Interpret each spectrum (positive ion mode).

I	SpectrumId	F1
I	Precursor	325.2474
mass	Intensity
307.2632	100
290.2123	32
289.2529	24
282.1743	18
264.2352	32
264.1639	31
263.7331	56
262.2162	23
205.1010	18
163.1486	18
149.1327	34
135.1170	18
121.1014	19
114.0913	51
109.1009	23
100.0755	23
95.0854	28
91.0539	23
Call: Ion formula probably C18H33N2O3+. A better scan would help confirm this. RT = 15.0 min.
Assigned peaks: 91.0539 = C7H7+; 95.0854 = C7H11+; 100.0755 = C5H10NO+; 109.1009 = C8H13+; 114.0913 = C6H12NO+; 121.1014 = C9H13+; 135.1170 = C10H15+ loss of C8H18N2O3; 149.1327 = C11H17+ loss of C7H16N2O3; 163.1486 = C12H19+ loss of C6H14N2O3; 262.2162 = C17H28NO+ loss of CH5NO2; 290.2123 = C18H28NO2+ loss of H2O + NH3

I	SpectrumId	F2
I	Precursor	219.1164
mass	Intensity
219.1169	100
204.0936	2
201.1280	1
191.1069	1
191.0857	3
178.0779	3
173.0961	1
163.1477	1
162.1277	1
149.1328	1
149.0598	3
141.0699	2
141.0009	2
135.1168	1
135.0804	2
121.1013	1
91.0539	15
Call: Ion formula probably C17H15+. RT = 15.1 min.
Possible structures for C17H16O [M+H-H2O]+ (probability): OCC12CCC(c3ccccc31)c1ccccc12 (0.16); 2-benzhydrylidenecyclobutan-1-ol, OC1CCC1=C(c1ccccc1)c1ccccc1 (0.04); OCC1CC2c3ccccc3C1c1ccccc12 (0.03); something else (0.77)
Assigned peaks: 91.0539 = C7H7+ loss of C10H8; 141.0699 = C11H9+ loss of C6H6; 178.0779 = C14H10+•; 191.0857 = C15H11+ loss of C2H4; 204.0936 = C16H12+•; 219.1169 = C17H15+ (precursor)

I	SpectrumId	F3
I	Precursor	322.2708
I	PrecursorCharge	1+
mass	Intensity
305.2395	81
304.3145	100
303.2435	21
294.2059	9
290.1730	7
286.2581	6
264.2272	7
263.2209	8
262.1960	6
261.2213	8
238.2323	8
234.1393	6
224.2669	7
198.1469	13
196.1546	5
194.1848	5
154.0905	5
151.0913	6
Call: Ion formula probably C18H37NNaO2+. This ion alone may not settle the call. RT = 15.2 min

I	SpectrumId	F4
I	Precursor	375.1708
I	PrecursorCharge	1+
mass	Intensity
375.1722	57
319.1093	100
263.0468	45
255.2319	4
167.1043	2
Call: Mass differences fit C4H8 to 319.1093. Tentative formulas, best first: C21H28O4P+ (score 0.47, explains 79%). RT = 15.2 min

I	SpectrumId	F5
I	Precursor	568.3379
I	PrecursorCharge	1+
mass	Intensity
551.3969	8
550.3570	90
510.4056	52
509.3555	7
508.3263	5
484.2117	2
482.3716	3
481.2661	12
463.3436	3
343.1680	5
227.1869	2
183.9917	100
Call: Ion formula probably C30H51NO7P+. A better scan would help confirm this. Some main peaks are unassigned, so the spectrum may be mixed. RT = 15.3 min

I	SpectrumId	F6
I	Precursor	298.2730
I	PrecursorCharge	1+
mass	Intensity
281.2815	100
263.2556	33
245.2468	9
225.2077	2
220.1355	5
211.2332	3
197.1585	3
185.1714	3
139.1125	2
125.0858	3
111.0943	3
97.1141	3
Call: Ion formula probably C18H36NO2+. Some main peaks are unassigned, so the spectrum may be mixed. RT = 15.3 min

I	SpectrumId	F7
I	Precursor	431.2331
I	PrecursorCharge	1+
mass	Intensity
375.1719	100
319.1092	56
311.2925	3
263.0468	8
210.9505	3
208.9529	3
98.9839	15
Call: Mass differences fit C4H8 to 375.1719. Tentative formulas, best first: C25H36O4P+ (score 0.36, explains 74%). RT = 15.4 min

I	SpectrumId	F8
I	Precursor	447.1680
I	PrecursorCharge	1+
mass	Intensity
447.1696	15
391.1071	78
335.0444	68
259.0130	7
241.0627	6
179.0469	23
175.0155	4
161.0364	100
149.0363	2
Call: Mass differences fit C4H8 to 391.1071. Tentative formulas, best first: C20H33O7P2+ (score 0.44, explains 100%); C25H29NaO4P+ (score 0.11, explains 100%). RT = 15.4 min

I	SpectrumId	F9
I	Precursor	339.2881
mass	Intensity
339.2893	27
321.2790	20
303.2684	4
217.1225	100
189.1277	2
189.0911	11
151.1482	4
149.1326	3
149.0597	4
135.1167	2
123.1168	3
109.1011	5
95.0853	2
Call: Ion formula C21H39O3+; adduct and structure open. Some main peaks are unassigned, so the spectrum may be mixed. RT = 15.5 min

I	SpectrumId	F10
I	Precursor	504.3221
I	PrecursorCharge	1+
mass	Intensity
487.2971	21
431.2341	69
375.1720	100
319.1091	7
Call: Ion formula probably C29H47NO4P+. RT = 15.6 min.
Possible structures for C29H43O4P [M+NH4]+ (probability): CC(C)(C)c1cc2c(c(C(C)(C)C)c1)OP(=O)(O)Oc1c(cc(C(C)(C)C)cc1C(C)(C)C)C2 (0.47); something else (0.53)
Assigned peaks: 319.1091 = C17H20O4P+ loss of C12H27N; 375.1720 = C21H28O4P+ loss of C8H19N; 431.2341 = C25H36O4P+ loss of C4H11N; 487.2971 = C29H44O4P+ loss of NH3

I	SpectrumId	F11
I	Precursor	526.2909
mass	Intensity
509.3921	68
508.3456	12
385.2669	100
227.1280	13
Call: Ion formula probably C27H45NO7P+. Class: Glycerophospholipids. RT = 15.7 min.
Assigned peaks: 227.1280 = C12H19O4+

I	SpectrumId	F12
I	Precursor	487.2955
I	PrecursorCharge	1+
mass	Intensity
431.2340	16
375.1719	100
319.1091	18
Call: [M+H]+ of C29H43O4P; best candidate, uncertain: CC(C)(C)c1cc2c(c(C(C)(C)C)c1)OP(=O)(O)Oc1c(cc(C(C)(C)C)cc1C(C)(C)C)C2. Class: Organic phosphoric acids and derivatives. RT = 15.7 min.
Possible structures for C29H43O4P [M+H]+ (probability): CC(C)(C)c1cc2c(c(C(C)(C)C)c1)OP(=O)(O)Oc1c(cc(C(C)(C)C)cc1C(C)(C)C)C2 (0.53); CC(C)(C)c1ccc2c(C(C)(C)C)c1Cc1c(C(C)(C)C)ccc(c1C(C)(C)C)OP(=O)(O)O2 (0.04); COP1(=O)Oc2c(cc(C(C)(C)C)cc2C(C)(C)C)-c2cc(C(C)(C)C)cc(C(C)(C)C)c2O1 (0.04); CC(C)(C)c1cc2c(c(C(C)(C)C)c1)Cc1c(cc(C(C)(C)C)cc1C(C)(C)C)OP(=O)(O)O2 (0.04); something else (0.35)
Assigned peaks: 319.1091 = C17H20O4P+ loss of C12H24; 375.1719 = C21H28O4P+ loss of C8H16; 431.2340 = C25H36O4P+ loss of C4H8

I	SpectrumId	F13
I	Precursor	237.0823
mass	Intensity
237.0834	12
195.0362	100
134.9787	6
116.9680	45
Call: Likely calcium adduct ion: CaC8H21O3S+. RT = 15.7 min

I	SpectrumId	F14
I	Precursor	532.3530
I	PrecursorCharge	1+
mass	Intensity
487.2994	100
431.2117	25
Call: Tentative formulas, best first: C31H51NO4P+ (score 0.55, explains 60%). If right, neutral C31H50NO4P, [M+H]+. RT = 15.8 min

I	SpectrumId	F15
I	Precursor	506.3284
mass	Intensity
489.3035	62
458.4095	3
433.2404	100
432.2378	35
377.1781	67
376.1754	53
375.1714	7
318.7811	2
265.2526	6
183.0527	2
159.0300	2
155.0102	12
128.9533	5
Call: Mass differences fit NH3 to 489.3035. Tentative formulas, best first: C23H49NNaO9+ (score 0.45, explains 60%). RT = 15.8 min

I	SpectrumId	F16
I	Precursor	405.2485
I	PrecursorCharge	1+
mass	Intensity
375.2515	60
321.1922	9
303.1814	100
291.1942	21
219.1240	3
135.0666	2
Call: Tentative formulas, best first: C21H33N4O4+ (score 0.37, explains 100%). RT = 15.9 min

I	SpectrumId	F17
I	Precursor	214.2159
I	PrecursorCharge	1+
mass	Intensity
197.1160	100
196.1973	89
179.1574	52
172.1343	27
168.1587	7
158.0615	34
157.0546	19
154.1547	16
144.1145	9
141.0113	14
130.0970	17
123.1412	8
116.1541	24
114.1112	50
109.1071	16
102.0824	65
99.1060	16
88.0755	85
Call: Ion formula probably C13H28NO+. Some main peaks are unassigned, so the spectrum may be mixed. RT = 16.0 min

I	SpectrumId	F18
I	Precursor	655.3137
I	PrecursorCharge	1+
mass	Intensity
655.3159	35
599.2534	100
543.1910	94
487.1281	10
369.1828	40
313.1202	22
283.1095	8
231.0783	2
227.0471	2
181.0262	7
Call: Mass differences fit C4H8 to 599.2534. Tentative formulas, best first: C33H53O9P2+ (score 0.29, explains 100%); C40H44N2NaO5+ (score 0.22, explains 100%). RT = 16.0 min

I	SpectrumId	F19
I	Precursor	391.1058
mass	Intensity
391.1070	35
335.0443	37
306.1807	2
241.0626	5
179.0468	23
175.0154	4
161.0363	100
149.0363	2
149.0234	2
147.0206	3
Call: Likely metal adduct ion. RT = 16.0 min

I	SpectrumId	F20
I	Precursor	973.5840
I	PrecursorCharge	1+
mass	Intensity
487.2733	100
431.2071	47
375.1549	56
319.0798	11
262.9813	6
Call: Ion formula probably C58H87O8P2+. A better scan would help confirm this. RT = 16.1 min.
Possible structures for C29H43O4P [2M+H]+ (probability): CC(C)(C)c1cc2c(c(C(C)(C)C)c1)OP(=O)(O)Oc1c(cc(C(C)(C)C)cc1C(C)(C)C)C2 (0.30); something else (0.70)
Assigned peaks: 487.2733 = C25H45O5P2+

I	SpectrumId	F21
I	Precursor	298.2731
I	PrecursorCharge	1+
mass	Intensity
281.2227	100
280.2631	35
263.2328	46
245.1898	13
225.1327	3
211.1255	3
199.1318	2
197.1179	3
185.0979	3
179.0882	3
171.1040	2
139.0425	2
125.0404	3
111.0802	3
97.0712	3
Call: Ion formula probably C18H36NO2+. A better scan would help confirm this. Some main peaks are unassigned, so the spectrum may be mixed. RT = 16.3 min

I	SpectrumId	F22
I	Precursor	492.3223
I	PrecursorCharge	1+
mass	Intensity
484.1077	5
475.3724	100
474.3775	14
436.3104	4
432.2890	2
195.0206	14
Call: Ion formula probably C28H47NO4P+. This ion alone may not settle the call. Some main peaks are unassigned, so the spectrum may be mixed. RT = 16.5 min

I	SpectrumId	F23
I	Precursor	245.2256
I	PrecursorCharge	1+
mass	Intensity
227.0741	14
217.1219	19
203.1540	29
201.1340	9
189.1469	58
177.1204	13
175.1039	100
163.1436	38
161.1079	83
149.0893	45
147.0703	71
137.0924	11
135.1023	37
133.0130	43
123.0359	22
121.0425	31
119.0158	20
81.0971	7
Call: Ion formula C18H29+; adduct and structure open. A better scan would help confirm this. Some main peaks are unassigned, so the spectrum may be mixed. RT = 16.6 min

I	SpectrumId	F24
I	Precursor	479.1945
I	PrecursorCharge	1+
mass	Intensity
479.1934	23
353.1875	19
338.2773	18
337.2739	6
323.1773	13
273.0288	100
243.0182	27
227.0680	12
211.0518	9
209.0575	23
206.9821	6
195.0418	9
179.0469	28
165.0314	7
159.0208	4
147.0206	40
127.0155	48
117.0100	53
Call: C21H37O8P2+; most likely C21H36O8P2 as [M+H]+. No structure assigned. RT = 16.6 min.
Possible structures for C21H36O8P2 [M+H]+ (probability): COP(=O)(OC)OCC1(CO)COP(Oc2ccc(C(C)(C)C)cc2C(C)(C)C)OC1 (in silico) (0.13); something else (0.87)
Assigned peaks: 127.0155 = C2H8O4P+; 147.0206 = C5H8O3P+; 165.0314 = C5H10O4P+; 179.0469 = C6H12O4P+; 195.0418 = C6H12O5P+; 206.9821 = C2H9O7P2+; 209.0575 = C7H14O5P+; 211.0518 = C10H12O3P+; 243.0182 = C6H13O6P2+; 273.0288 = C7H15O7P2+; 323.1773 = C18H28O3P+ loss of C3H9O5P; 353.1875 = C19H30O4P+ loss of C2H7O4P; 479.1934 = C21H37O8P2+ (precursor)

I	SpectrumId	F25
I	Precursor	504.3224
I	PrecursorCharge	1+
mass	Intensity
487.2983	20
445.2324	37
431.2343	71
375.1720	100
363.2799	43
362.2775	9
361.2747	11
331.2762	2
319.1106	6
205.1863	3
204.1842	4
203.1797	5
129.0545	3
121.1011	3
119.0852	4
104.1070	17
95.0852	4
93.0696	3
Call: Ion formula probably C29H47NO4P+. RT = 16.7 min.
Possible structures for C29H43O4P [M+NH4]+ (probability): CC(C)(C)c1cc2c(c(C(C)(C)C)c1)OP(=O)(O)Oc1c(cc(C(C)(C)C)cc1C(C)(C)C)C2 (0.47); COP1(=O)Oc2c(cc(C(C)(C)C)cc2C(C)(C)C)-c2cc(C(C)(C)C)cc(C(C)(C)C)c2O1 (0.04); something else (0.49)
Assigned peaks: 203.1797 = C15H23+; 319.1106 = C17H20O4P+ loss of C12H27N; 375.1720 = C21H28O4P+ loss of C8H19N; 431.2343 = C25H36O4P+ loss of C4H11N; 487.2983 = C29H44O4P+ loss of NH3

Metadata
Sample origin: Homo sapiens
Instrument: LTQ Orbitrap Velos
Study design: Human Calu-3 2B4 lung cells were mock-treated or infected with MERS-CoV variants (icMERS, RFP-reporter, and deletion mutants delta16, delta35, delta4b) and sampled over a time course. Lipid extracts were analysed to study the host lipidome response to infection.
Sample metadata: material: Calu-3 2B4 cells; time: 24 hours; treatment: mock infection; method: lipidomics, positive mode
Data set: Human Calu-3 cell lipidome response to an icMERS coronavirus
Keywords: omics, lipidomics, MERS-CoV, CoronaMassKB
